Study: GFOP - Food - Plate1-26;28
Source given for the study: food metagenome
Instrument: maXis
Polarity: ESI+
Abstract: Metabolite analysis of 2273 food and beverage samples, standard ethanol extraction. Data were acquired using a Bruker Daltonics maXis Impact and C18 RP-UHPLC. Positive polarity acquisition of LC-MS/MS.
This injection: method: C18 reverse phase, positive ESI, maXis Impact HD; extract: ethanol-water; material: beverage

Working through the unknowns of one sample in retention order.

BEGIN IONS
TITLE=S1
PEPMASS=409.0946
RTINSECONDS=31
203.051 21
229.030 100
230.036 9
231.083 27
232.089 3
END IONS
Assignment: Losses from the precursor: C6H12O6 to 229.030. Formula candidates: C19H21O8S+, score 0.37.

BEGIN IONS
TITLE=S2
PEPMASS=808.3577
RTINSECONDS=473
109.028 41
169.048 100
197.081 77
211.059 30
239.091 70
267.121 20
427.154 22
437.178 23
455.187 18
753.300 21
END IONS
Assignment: Best ion formula, uncertain: C36H58NO19+. This ion alone may not settle the call.

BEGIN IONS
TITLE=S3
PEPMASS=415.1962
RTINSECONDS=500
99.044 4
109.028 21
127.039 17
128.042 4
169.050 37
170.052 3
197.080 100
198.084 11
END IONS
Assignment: Main product ions: 197.080 C10H13O4+, 169.050 C8H9O4+. Best ion formula, uncertain: C20H31O9+.

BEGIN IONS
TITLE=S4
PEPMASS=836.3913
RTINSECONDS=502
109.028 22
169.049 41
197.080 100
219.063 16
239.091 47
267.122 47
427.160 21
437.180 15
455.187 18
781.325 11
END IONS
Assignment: Peaks explained: 427.160 C20H27O10+, 267.122 C14H19O5+, 239.091 C12H15O5+, 197.080 C10H13O4+, 169.049 C8H9O4+, 109.028 C6H5O2+. Tentatively CC(=O)OCC1(OC2OC(COC(=O)C(C)C)C(OC(=O)C(C)C)C(OC(=O)C(C)C)C2OC(=O)C(C)C)OC(COC(=O)C(C)C)C(OC(C)=O)C1OC(C)=O or a related isomer (C38H58O19, [M+NH4]+). Class: Organooxygen compounds.
Ranked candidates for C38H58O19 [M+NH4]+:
  CC(=O)OCC1OC(OC2(COC(C)=O)OC(COC(C)=O)C(OC(=O)C(C)C)C2OC(=O)C(C)C)C(OC(=O)C(C)C)C(OC(=O)C(C)C)C1OC(=O)C(C)C: 30%
  CC(=O)OC1C(OC2(COC(=O)C(C)C)OC(COC(=O)C(C)C)C(OC(=O)C(C)C)C2OC(C)=O)OC(COC(=O)C(C)C)C(OC(=O)C(C)C)C1OC(C)=O: 15%
  CC(=O)OCC1(OC2OC(COC(=O)C(C)C)C(OC(=O)C(C)C)C(OC(=O)C(C)C)C2OC(=O)C(C)C)OC(COC(=O)C(C)C)C(OC(C)=O)C1OC(C)=O: 6%
  something else: 49%

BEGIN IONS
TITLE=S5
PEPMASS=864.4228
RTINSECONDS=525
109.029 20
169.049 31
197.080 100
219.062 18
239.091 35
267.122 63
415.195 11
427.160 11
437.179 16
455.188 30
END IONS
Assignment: Fragment formulas: 267.122 C14H19O5+, 197.080 C10H13O4+. Best ion formula, uncertain: C40H66NO19+.

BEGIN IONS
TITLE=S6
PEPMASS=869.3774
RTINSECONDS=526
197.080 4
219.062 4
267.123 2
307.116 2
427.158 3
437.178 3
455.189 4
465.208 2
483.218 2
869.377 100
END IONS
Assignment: Peaks explained: 219.062 C10H12NaO4+, 197.080 C10H13O4+. Tentatively CC(=O)OCC1(OC2OC(COC(=O)C(C)C)C(OC(=O)C(C)C)C(OC(=O)C(C)C)C2OC(C)=O)OC(COC(=O)C(C)C)C(OC(=O)C(C)C)C1OC(=O)C(C)C or a related isomer (C40H62O19, [M+Na]+).
Ranked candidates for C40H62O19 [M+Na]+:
  Sucrose acetate isobutyrate, CC(=O)OCC1OC(OC2(COC(C)=O)OC(COC(=O)C(C)C)C(OC(=O)C(C)C)C2OC(=O)C(C)C)C(OC(=O)C(C)C)C(OC(=O)C(C)C)C1OC(=O)C(C)C: 24%
  CC(=O)OCC1OC(OC2(COC(=O)C(C)C)OC(COC(C)=O)C(OC(=O)C(C)C)C2OC(=O)C(C)C)C(OC(=O)C(C)C)C(OC(=O)C(C)C)C1OC(=O)C(C)C: 20%
  CC(=O)OCC1(OC2OC(COC(=O)C(C)C)C(OC(=O)C(C)C)C(OC(=O)C(C)C)C2OC(C)=O)OC(COC(=O)C(C)C)C(OC(=O)C(C)C)C1OC(=O)C(C)C: 8%
  CCCC(=O)OCC1(OC2OC(COC(C)=O)C(OC(=O)CCC)C(OC(=O)CCC)C2OC(=O)CCC)OC(COC(C)=O)C(OC(=O)CCC)C1OC(=O)CCC: 3%
  something else: 45%

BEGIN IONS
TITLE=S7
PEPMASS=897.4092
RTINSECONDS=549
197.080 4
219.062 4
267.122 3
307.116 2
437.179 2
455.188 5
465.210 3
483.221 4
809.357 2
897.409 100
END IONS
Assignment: Main product ions: 267.122 C14H19O5+, 219.062 C10H12NaO4+, 197.080 C10H13O4+. Ion C42H66NaO19+, likely [M+Na]+ of C42H66O19; structure open. Class: Organooxygen compounds.
Ranked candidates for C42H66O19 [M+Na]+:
  CC(=O)OC1C(OC(=O)C(C)C)C(COC(=O)C(C)C)OC1(COC(=O)C(C)C)OC1OC(COC(=O)C(C)C)C(OC(=O)C(C)C)C(OC(=O)C(C)C)C1OC(=O)C(C)C: 10%
  CC(=O)OCC1OC(OC2OC(COC(=O)C(C)C)C(OC(=O)C(C)C)C(OC(=O)C(C)C)C2OC(=O)C(C)C)C(OC(=O)C(C)C)C(OC(=O)C(C)C)C1OC(=O)C(C)C: 9%
  CC(=O)OC1C(COC(=O)C(C)C)OC(OC2OC(COC(=O)C(C)C)C(OC(=O)C(C)C)C(OC(=O)C(C)C)C2OC(=O)C(C)C)C(OC(=O)C(C)C)C1OC(=O)C(C)C: 8%
  something else: 73%

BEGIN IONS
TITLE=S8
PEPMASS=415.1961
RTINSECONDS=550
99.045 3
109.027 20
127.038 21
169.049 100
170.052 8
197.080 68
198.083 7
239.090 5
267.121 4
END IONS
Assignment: Fragments: 239.090 C12H15O5+, 197.080 C10H13O4+, 169.049 C8H9O4+, 127.038 C6H7O3+, 109.027 C6H5O2+. Best ion formula, uncertain: C20H31O9+.

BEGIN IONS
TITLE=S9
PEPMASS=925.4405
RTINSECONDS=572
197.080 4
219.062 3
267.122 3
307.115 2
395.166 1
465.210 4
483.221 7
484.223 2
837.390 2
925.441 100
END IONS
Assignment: Tentatively CC(C)C(=O)OCC1OC(OC2C(COC(=O)C(C)C)OC(OC(=O)C(C)C)C(OC(=O)C(C)C)C2OC(=O)C(C)C)C(OC(=O)C(C)C)C(OC(=O)C(C)C)C1OC(=O)C(C)C or a related isomer (C44H70O19, [M+Na]+).
Ranked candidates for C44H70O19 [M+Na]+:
  CC(C)C(=O)OCC1OC(OC2(COC(=O)C(C)C)OC(COC(=O)C(C)C)C(OC(=O)C(C)C)C2OC(=O)C(C)C)C(OC(=O)C(C)C)C(OC(=O)C(C)C)C1OC(=O)C(C)C: 24%
  CCCC(=O)OCC1OC(OC2C(COC(=O)CCC)OC(COC(=O)CCC)(OC(=O)CCC)C2OC(=O)CCC)C(OC(=O)CCC)C(OC(=O)CCC)C1OC(=O)CCC: 11%
  CC(C)C(=O)OCC1OC(OC2C(COC(=O)C(C)C)OC(OC(=O)C(C)C)C(OC(=O)C(C)C)C2OC(=O)C(C)C)C(OC(=O)C(C)C)C(OC(=O)C(C)C)C1OC(=O)C(C)C: 8%
  CC(C)C(=O)OCC1OC(OC2OC(COC(=O)C(C)C)C(OC(=O)C(C)C)C(OC(=O)C(C)C)C2OC(=O)C(C)C)C(OC(=O)C(C)C)C(OC(=O)C(C)C)C1OC(=O)C(C)C: 7%
  CCCC(=O)OCC1OC(OC2(COC(=O)CCC)OC(COC(=O)CCC)C(OC(=O)CCC)C2OC(=O)CCC)C(OC(=O)CCC)C(OC(=O)CCC)C1OC(=O)CCC: 7%
  something else: 43%

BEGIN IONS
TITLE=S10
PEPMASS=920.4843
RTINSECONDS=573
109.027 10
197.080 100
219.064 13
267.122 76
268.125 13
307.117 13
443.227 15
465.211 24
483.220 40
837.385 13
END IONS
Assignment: Main product ions: 483.220 C24H35O10+, 465.211 C24H33O9+, 267.122 C14H19O5+, 197.080 C10H13O4+. Tentatively CC(C)C(=O)OCC1OC(OC2C(COC(=O)C(C)C)OC(OC(=O)C(C)C)C(OC(=O)C(C)C)C2OC(=O)C(C)C)C(OC(=O)C(C)C)C(OC(=O)C(C)C)C1OC(=O)C(C)C or a related isomer (C44H70O19, [M+NH4]+).
Ranked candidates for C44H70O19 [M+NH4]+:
  CC(C)C(=O)OCC1OC(OC2(COC(=O)C(C)C)OC(COC(=O)C(C)C)C(OC(=O)C(C)C)C2OC(=O)C(C)C)C(OC(=O)C(C)C)C(OC(=O)C(C)C)C1OC(=O)C(C)C: 15%
  CC(C)C(=O)OCC1OC(OC2C(COC(=O)C(C)C)OC(OC(=O)C(C)C)C(OC(=O)C(C)C)C2OC(=O)C(C)C)C(OC(=O)C(C)C)C(OC(=O)C(C)C)C1OC(=O)C(C)C: 8%
  CCCC(=O)OCC1OC(OC2C(COC(=O)CCC)OC(COC(=O)CCC)(OC(=O)CCC)C2OC(=O)CCC)C(OC(=O)CCC)C(OC(=O)CCC)C1OC(=O)CCC: 8%
  CC(C)C(=O)OCC1OC(OC2OC(COC(=O)C(C)C)C(OC(=O)C(C)C)C(OC(=O)C(C)C)C2OC(=O)C(C)C)C(OC(=O)C(C)C)C(OC(=O)C(C)C)C1OC(=O)C(C)C: 7%
  CCCC(=O)OCC1OC(OC2(COC(=O)CCC)OC(COC(=O)CCC)C(OC(=O)CCC)C2OC(=O)CCC)C(OC(=O)CCC)C(OC(=O)CCC)C1OC(=O)CCC: 6%
  something else: 56%
